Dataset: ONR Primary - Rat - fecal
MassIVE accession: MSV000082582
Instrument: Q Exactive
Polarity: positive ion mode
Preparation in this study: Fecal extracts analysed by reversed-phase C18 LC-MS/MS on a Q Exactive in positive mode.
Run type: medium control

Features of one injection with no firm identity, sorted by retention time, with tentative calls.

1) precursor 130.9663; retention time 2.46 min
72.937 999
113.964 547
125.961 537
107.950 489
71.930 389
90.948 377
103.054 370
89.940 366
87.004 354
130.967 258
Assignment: Likely inorganic or metal-containing ion. (p = 0.80)

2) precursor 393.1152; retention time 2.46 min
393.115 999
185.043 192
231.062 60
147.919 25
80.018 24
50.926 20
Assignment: Ion C17H22NaO9+, likely [M+Na]+ of C17H22O9; structure open. (p = 0.71).
Peaks:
  185.043: C6H10NaO5+
  231.062: C11H12NaO4+
  393.115: precursor
Chance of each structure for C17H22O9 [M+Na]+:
  30% COc1cc(C=CC(=O)OC2OC(CO)C(O)C(O)C2O)cc(OC)c1
  17% COc1cccc(OC)c1C=CC(=O)OC1OC(CO)C(O)C(O)C1O
  13% Aceratioside, O=C(O)C1CCc2c(cc(O)cc2OC2OC(CO)C(O)C(O)C2O)C1
  4% COc1cc2c(c(OC3OC(CO)C(O)C(O)C3O)c1)C(=O)OC(C)C2
  36% none of these

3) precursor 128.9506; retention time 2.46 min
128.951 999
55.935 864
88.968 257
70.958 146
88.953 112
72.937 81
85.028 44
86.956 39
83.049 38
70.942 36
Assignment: Likely inorganic or metal-containing ion. (p = 0.80)

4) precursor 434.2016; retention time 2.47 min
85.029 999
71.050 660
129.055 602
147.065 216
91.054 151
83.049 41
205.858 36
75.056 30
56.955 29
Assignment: [M+NH4]+ of C19H28O10; a weak lead is CC1OC(OC2C(OCc3ccccc3)OC(CO)C(O)C2O)C(O)C(O)C1O or something close to it. Likely class: Organooxygen compounds. (p = 0.52).
Peaks:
  71.050: C4H7O+
  83.049: C5H7O+
  85.029: C4H5O2+
  91.054: C7H7+
  129.055: C6H9O3+
  147.065: C6H11O4+
Chance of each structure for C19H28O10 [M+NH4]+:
  15% hydrangeifolin I, CC1OC(OCC2OC(OCc3ccccc3)C(O)C(O)C2O)C(O)C(O)C1O
  12% CC1OC(OC2C(OCc3ccccc3)OC(CO)C(O)C2O)C(O)C(O)C1O
  73% none of these

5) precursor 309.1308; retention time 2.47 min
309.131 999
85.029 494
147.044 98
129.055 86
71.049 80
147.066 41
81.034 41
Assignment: Low-mass fragments fit 147.066 C6H11O4+, 129.055 C6H9O3+, 85.029 C4H5O2+, 81.034 C5H5O+, 71.049 C4H7O+. Formula candidates: C14H22NaO6+ 0.15; C14H20F3O4+ 0.10.

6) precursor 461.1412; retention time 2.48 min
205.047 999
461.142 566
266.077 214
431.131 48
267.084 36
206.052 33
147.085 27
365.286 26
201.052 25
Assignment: Ion C21H26NaO10+, likely [M+Na]+ of C21H26O10; structure open. (p = 0.88).
Peaks:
  205.047: C9H10NaO4+
  266.077: C11H15NaO6+•
  431.131: C20H24NaO9+ loss of CH2O
  461.142: precursor
Chance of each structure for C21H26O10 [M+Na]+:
  23% COc1cc(C(=O)C(CO)Oc2c(OC)cc(C(O)C(O)CO)cc2OC)ccc1O (in silico)
  77% none of these

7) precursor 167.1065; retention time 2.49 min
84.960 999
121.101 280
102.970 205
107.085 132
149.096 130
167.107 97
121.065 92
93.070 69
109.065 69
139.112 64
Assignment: The ion is C10H15O2+. Some main peaks are unassigned, so the spectrum may be mixed.

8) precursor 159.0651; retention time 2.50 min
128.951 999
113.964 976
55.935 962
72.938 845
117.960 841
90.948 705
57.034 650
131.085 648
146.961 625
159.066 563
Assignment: Tentative composition C7H11O4+. This scan alone may not settle the call. Some main peaks are unassigned, so the spectrum may be mixed.
